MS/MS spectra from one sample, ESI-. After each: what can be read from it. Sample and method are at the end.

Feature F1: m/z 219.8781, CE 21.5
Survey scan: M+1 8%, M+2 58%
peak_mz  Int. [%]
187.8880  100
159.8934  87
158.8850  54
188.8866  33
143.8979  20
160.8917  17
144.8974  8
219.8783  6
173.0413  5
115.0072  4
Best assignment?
Reads as inorganic or metal-containing ion. (p = 0.80). RT 1161 s.

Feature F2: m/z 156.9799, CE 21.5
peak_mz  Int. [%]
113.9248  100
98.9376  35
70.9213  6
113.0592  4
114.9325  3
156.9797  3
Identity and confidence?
Reads as inorganic or metal-containing ion. (p = 0.80). RT 1165 s.

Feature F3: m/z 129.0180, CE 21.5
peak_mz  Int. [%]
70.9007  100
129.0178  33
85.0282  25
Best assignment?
Reads as inorganic or metal-containing ion. This scan alone may not settle the call. (p = 0.78) The spectrum may be mixed. RT 1161 s.

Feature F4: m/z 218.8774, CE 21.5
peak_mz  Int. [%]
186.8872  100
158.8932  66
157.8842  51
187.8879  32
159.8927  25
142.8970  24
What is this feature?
Reads as inorganic or metal-containing ion. (p = 0.80). RT 1163 s.

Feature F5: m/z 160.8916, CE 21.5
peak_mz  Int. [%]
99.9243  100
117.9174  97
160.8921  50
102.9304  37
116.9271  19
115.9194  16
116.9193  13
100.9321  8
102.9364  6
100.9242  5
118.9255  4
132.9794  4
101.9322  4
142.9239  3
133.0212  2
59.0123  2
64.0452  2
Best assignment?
Reads as inorganic or metal-containing ion. (p = 0.80) The spectrum may be mixed. RT 1164 s.

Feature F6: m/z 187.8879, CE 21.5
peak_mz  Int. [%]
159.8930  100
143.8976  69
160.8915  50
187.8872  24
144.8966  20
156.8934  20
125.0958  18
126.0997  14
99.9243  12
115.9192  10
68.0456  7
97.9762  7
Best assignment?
Reads as inorganic or metal-containing ion. (p = 0.80) The spectrum may be mixed. RT 1164 s.

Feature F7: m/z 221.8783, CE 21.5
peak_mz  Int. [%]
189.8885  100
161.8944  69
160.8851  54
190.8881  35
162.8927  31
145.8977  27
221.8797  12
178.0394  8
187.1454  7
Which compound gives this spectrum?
Reads as inorganic or metal-containing ion. (p = 0.80). RT 1162 s.

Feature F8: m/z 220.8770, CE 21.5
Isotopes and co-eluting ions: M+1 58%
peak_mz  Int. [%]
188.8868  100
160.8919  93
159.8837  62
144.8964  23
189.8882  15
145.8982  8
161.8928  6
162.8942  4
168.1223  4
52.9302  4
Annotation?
Reads as inorganic or metal-containing ion. (p = 0.80). RT 1161 s.

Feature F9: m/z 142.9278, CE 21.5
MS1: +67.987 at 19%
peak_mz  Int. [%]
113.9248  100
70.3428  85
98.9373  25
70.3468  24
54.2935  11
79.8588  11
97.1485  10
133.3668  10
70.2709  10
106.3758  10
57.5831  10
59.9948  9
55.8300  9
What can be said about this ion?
Reads as inorganic or metal-containing ion. This scan alone may not settle the call. (p = 0.78). RT 1165 s.

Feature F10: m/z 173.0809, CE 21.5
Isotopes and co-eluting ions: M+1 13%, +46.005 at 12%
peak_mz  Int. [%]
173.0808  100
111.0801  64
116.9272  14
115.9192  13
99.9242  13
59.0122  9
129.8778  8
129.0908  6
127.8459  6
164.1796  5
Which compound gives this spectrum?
Reads as inorganic or metal-containing ion. This scan alone may not settle the call. (p = 0.78). RT 1165 s.

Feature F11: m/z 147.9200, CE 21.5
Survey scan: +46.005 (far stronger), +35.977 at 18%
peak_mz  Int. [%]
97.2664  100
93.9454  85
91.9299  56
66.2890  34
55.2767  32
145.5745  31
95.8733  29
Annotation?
Reads as inorganic or metal-containing ion. This scan alone may not settle the call. (p = 0.78). RT 1164 s.

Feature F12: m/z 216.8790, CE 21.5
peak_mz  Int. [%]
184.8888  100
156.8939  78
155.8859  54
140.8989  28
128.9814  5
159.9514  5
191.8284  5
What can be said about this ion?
Reads as inorganic or metal-containing ion. (p = 0.80). RT 1165 s.

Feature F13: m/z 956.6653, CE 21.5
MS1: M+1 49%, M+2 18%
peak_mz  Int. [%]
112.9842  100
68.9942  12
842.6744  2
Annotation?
Tentative composition C50H95NNaO14-. This ion alone may not settle the call. RT 1162 s.

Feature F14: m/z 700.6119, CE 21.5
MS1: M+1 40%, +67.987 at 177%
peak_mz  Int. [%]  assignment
654.6043  100  C40H80NO5- (CH2O2 lost)
61.9867  16
219.1205  9
536.4453  5
369.1006  4
264.3261  4
53.0169  4
170.9034  4
Best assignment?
The ion is C41H82NO7-. Likely class: Sphingolipids. This scan alone may not settle the call. (p = 0.95). RT 1164 s.

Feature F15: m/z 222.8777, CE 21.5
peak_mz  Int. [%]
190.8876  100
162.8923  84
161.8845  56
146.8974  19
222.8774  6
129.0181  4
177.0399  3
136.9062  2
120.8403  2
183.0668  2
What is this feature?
Reads as inorganic or metal-containing ion. (p = 0.80). RT 1163 s.

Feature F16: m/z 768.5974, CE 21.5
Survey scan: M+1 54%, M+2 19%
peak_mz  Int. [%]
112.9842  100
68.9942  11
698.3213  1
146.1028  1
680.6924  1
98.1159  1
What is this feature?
Tentative composition C42H83NNaO9-. This ion alone may not settle the call. RT 1162 s.

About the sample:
Sample origin: Solanum lycopersicum
Acquired on: Thermo Q Exactive Plus Orbitrap
Extract: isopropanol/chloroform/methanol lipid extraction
Treatment: control (no waterlogging)
Material: roots
Method: C30 reversed phase, negative mode
Strain: Moneymaker
This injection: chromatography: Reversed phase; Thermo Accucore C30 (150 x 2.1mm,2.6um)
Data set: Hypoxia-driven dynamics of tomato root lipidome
